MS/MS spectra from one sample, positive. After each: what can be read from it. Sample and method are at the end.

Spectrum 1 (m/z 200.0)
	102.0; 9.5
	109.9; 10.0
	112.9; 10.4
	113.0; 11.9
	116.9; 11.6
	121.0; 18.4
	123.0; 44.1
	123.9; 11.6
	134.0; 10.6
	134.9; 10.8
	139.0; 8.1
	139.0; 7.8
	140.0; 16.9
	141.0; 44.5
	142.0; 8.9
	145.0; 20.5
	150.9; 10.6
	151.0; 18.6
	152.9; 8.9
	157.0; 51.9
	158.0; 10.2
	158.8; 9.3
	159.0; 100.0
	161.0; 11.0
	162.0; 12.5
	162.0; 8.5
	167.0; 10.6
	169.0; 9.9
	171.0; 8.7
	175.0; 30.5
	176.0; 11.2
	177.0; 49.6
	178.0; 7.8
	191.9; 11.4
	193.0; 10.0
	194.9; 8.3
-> Reads as inorganic or metal-containing ion. Confidence 0.80. Observed at 3.4 min.

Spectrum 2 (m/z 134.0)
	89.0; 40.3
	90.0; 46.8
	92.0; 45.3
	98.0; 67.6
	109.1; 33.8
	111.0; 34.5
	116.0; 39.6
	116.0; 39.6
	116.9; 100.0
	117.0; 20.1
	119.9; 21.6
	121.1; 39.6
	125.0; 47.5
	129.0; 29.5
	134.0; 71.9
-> Reads as inorganic or metal-containing ion. Confidence 0.65. Observed at 2.7 min.

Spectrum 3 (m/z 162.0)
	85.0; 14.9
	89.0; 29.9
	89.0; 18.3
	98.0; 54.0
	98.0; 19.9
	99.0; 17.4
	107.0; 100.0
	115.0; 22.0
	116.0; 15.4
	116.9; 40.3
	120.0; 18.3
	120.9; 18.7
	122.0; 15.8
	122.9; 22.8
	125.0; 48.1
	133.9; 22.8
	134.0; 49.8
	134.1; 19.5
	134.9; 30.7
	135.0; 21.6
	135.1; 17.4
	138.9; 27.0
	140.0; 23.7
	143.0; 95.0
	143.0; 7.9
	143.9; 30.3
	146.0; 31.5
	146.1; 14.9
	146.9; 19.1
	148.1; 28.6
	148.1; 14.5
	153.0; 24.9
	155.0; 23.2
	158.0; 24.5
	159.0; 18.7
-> Reads as inorganic or metal-containing ion. Confidence 0.65. Observed at 2.8 min.

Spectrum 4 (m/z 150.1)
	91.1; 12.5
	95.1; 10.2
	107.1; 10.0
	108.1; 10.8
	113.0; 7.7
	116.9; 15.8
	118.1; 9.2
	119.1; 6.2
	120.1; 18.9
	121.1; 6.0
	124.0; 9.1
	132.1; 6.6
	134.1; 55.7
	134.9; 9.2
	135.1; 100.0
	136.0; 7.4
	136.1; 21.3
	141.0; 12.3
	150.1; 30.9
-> Ion formula probably C10H16N+. A better scan would help confirm this. Confidence 0.88. Observed at 3.2 min.

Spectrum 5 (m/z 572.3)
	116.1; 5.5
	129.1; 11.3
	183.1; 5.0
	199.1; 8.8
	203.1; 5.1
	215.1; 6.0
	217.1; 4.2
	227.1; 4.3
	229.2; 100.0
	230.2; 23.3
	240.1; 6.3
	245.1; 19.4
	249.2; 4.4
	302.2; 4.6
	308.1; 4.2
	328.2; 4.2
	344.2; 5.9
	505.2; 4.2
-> Ion C25H42N5O10+, likely [M+H]+ of C25H41N5O10; structure open. A better scan would help confirm this. Confidence 0.89. Observed at 3.1 min.

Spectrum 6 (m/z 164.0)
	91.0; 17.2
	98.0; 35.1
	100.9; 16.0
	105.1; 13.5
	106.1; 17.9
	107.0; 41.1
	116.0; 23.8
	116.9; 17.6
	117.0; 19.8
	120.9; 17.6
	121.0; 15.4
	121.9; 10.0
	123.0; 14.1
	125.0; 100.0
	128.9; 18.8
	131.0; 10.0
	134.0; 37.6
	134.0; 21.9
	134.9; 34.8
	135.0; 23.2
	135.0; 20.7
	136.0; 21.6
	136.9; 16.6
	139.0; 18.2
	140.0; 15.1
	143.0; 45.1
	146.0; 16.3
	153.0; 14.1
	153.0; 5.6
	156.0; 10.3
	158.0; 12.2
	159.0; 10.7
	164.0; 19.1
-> Reads as inorganic or metal-containing ion. Confidence 0.65. Observed at 3.3 min.

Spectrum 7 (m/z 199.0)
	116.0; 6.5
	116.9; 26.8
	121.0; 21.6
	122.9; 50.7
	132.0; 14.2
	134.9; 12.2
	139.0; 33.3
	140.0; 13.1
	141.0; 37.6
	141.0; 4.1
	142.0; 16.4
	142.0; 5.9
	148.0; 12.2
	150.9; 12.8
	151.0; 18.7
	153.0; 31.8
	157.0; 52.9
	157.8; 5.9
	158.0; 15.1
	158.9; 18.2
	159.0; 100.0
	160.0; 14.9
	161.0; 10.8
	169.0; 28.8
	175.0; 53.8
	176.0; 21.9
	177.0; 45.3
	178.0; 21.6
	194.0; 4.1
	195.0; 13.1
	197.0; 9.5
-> Reads as inorganic or metal-containing ion. Confidence 0.80. Observed at 2.8 min.

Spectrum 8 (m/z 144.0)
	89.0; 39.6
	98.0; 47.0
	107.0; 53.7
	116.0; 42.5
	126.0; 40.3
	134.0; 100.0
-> Reads as inorganic or metal-containing ion. Confidence 0.65. Observed at 2.7 min.

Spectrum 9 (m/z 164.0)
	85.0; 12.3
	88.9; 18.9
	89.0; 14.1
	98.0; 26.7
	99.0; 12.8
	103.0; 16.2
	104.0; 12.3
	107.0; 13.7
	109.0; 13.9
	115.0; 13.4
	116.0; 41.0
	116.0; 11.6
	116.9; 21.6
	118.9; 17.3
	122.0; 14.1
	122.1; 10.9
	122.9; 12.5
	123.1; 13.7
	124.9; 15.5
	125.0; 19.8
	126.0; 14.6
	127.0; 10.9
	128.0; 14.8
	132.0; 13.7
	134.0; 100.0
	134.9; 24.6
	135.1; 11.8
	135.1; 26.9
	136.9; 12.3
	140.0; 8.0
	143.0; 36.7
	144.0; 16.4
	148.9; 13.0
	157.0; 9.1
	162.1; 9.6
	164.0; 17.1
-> Reads as inorganic or metal-containing ion. Confidence 0.65. Observed at 2.8 min.

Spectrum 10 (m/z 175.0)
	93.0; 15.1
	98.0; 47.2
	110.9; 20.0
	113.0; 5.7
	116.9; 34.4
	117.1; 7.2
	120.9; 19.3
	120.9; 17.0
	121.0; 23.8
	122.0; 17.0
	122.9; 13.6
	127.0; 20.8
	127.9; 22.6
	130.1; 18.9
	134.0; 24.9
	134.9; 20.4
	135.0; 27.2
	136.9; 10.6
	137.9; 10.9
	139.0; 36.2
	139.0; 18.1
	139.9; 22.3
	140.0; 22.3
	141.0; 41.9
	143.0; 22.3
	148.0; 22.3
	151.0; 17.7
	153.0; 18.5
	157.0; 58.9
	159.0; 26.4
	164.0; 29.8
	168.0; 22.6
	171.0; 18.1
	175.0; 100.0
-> Reads as inorganic or metal-containing ion. Confidence 0.65. Observed at 2.7 min.

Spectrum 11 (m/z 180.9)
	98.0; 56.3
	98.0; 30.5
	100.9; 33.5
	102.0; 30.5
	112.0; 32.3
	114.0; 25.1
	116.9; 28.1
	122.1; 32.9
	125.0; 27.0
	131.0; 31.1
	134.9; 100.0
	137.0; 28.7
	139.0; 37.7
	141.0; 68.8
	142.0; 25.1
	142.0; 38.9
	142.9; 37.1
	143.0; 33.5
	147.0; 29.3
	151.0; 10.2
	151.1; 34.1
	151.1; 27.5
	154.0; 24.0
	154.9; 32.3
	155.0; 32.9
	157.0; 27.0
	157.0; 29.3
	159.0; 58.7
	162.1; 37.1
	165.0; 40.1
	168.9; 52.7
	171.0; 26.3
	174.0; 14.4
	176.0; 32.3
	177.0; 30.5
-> Reads as inorganic or metal-containing ion. Confidence 0.65. Observed at 3.0 min.

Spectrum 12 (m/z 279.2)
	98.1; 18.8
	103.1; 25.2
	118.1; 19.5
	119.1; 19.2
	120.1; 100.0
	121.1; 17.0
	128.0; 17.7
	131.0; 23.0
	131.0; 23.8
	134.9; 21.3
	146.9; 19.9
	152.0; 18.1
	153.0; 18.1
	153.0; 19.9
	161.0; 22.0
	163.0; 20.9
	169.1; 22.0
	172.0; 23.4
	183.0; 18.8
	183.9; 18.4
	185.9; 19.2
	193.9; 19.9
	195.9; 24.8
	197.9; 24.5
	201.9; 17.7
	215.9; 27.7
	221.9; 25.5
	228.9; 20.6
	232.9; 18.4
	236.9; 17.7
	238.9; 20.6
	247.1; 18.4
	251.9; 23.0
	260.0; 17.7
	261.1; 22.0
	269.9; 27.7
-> Ion formula probably C15H23N2O3+. A better scan would help confirm this. Observed at 3.1 min.

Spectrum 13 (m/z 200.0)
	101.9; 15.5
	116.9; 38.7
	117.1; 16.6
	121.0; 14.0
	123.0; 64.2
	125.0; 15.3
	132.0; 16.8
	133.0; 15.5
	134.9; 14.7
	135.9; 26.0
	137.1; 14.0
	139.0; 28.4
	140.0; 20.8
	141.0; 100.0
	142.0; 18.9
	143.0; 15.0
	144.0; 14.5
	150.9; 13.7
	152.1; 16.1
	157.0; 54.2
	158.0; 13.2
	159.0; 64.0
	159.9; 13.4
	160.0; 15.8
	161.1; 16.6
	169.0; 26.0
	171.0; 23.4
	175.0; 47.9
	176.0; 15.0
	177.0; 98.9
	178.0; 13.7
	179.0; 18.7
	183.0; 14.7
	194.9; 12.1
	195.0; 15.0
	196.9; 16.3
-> Reads as inorganic or metal-containing ion. Confidence 0.80. Observed at 2.5 min.

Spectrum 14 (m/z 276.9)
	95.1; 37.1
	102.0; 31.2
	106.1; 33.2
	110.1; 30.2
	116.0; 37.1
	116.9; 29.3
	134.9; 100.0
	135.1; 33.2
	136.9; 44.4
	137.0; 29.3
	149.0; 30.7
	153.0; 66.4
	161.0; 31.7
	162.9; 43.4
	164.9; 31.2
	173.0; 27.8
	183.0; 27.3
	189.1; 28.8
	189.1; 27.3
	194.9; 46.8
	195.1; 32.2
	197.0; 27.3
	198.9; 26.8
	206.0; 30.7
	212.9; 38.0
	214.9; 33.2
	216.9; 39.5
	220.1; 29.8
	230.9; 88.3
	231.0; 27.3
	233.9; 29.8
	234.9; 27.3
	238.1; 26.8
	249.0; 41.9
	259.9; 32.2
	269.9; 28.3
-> Reads as inorganic or metal-containing ion. Confidence 0.65. Observed at 2.5 min.

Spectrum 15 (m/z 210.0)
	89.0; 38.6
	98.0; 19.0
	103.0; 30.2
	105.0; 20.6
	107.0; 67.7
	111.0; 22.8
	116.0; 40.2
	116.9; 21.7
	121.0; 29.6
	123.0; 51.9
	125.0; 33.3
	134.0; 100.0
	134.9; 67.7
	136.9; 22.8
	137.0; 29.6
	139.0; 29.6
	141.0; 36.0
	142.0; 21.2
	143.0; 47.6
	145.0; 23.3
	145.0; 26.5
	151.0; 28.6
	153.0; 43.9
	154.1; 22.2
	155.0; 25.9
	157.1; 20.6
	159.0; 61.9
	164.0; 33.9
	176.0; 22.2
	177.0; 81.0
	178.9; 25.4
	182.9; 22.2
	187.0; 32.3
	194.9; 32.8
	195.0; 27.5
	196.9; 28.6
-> Reads as inorganic or metal-containing ion. Confidence 0.65. Observed at 2.9 min.

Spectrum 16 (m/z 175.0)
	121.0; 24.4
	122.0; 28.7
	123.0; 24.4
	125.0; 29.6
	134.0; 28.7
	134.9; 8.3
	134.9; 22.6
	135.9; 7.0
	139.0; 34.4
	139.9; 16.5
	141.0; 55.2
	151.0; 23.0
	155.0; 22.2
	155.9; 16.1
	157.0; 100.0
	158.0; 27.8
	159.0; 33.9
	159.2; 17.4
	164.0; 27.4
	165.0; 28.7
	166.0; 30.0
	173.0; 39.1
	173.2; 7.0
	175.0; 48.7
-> Reads as inorganic or metal-containing ion. Confidence 0.65. Observed at 3.1 min.

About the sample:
Source: Homo sapiens
Acquired on: maXis
Study design: Longitudinal sputum samples from cystic fibrosis patients were profiled by untargeted LC-MS/MS to see how the sputum metabolome changes through pulmonary exacerbation, treatment and stable periods. The design also examines patient-to-patient variation, including one patient followed over several exacerbations.
Extract: ethyl acetate then methanol
Material: sputum
Method: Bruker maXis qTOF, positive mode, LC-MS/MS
Clinical group: cystic fibrosis
Title: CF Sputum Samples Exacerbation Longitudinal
Tags: cystic fibrosis, sputum
